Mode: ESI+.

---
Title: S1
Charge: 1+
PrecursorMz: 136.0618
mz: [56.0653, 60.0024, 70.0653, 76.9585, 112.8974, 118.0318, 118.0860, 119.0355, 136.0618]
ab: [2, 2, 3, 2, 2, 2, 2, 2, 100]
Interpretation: Best ion formula, uncertain: C5H6N5+. Observed at 18.7 min. Energy setting: 40.

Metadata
Organism or sample type: Mus musculus
Mass spectrometer: Thermo Q Exactive Plus Orbitrap
Preparation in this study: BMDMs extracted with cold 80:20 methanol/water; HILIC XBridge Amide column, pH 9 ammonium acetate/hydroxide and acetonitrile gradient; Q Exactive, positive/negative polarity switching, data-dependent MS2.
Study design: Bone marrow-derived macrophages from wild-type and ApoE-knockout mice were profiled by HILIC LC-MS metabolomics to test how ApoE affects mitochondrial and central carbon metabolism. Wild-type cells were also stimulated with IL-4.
Genotype: wild type
Material: bone marrow-derived macrophages
Treatment: untreated
Sample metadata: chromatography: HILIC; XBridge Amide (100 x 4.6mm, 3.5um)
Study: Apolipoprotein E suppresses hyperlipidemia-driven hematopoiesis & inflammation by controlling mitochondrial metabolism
